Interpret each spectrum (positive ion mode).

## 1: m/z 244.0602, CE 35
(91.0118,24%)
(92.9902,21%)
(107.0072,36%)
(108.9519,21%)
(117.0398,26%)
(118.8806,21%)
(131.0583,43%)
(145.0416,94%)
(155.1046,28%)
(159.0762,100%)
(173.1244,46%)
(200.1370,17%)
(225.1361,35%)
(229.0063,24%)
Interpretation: Tentative composition C13H10NO4+. This ion alone may not settle the call. Some main peaks are unassigned, so the spectrum may be mixed. Observed at 5246 s.

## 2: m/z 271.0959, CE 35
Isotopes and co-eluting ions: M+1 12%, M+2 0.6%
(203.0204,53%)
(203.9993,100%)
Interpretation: Tentative composition C16H15O4+. This scan alone may not settle the call. Some main peaks are unassigned, so the spectrum may be mixed. Observed at 5247 s.

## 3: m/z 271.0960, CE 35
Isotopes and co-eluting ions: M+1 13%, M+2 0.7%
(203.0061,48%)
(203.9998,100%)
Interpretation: Tentative composition C16H15O4+. This scan alone may not settle the call. Some main peaks are unassigned, so the spectrum may be mixed. Observed at 5249 s.

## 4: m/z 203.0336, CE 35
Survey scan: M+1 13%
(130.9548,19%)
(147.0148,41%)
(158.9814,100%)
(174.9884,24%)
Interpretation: Composition C11H7O4+; not identified further. This scan alone may not settle the call. Some main peaks are unassigned, so the spectrum may be mixed. Observed at 5249 s.

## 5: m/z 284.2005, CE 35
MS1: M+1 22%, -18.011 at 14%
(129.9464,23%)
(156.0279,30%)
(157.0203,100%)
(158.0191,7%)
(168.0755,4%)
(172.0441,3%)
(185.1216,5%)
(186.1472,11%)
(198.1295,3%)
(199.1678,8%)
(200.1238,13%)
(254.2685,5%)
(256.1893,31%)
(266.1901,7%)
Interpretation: Composition C19H26NO+; not identified further. This scan alone may not settle the call. Some main peaks are unassigned, so the spectrum may be mixed. Observed at 5249 s.

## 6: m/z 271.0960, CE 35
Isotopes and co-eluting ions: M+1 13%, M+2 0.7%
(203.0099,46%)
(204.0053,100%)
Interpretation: Tentative composition C16H15O4+. This scan alone may not settle the call. Some main peaks are unassigned, so the spectrum may be mixed. Observed at 5251 s.

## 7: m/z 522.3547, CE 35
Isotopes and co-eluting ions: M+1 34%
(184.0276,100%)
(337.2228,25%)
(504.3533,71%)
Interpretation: Tentative composition C26H53NO7P+. Observed at 5251 s.
Peaks:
  184.0276: C8H9O3P+•

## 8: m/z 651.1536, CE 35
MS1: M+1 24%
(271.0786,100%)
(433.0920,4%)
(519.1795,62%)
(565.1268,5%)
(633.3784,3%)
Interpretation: Composition C29H31O17+; not identified further. This scan alone may not settle the call. Observed at 5255 s.

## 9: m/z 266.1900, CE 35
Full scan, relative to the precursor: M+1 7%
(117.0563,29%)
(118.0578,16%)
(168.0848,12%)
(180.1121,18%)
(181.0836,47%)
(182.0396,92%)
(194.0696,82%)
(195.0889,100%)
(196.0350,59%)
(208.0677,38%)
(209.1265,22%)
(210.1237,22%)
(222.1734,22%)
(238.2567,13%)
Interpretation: Tentative composition C19H24N+. This ion alone may not settle the call. Some main peaks are unassigned, so the spectrum may be mixed. Observed at 5262 s.

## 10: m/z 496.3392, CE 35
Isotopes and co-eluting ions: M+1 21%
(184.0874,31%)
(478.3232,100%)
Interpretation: Composition C24H51NO7P+; not identified further. This scan alone may not settle the call. Observed at 5265 s.

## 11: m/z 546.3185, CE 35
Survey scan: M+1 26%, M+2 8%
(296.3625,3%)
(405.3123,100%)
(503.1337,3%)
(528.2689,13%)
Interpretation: Tentative composition C27H49NO8P+. This scan alone may not settle the call. Observed at 5269 s.
Peaks:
  405.3123: C22H46O4P+

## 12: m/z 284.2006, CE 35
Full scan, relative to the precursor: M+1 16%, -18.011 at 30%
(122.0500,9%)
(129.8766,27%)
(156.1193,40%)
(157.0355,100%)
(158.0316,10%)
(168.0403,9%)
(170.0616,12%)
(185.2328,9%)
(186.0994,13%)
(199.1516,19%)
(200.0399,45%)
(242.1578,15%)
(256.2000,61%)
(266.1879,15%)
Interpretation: Composition C19H26NO+; not identified further. This scan alone may not settle the call. Some main peaks are unassigned, so the spectrum may be mixed. Observed at 5271 s.

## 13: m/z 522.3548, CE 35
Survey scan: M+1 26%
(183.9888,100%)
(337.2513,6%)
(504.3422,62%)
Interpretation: Composition C26H53NO7P+; not identified further. This scan alone may not settle the call. Observed at 5273 s.

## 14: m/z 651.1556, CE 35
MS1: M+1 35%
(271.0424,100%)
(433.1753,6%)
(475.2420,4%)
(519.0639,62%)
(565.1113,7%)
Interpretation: Composition C29H31O17+; not identified further. This scan alone may not settle the call. Observed at 5286 s.

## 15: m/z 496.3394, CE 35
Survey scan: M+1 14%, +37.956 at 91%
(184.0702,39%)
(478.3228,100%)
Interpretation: Tentative composition C24H51NO7P+. Observed at 5291 s.

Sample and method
Listed for the study as a whole: Petroselinum crispum, blank sample
Acquired on: LTQ-FT (Thermo Fisher Scientific)
Sample: treatment: greenhouse grown; cultivar: Paramount; tissue: shoot; organism: Petroselinum crispum
Study: LC-MS analysis of parsley
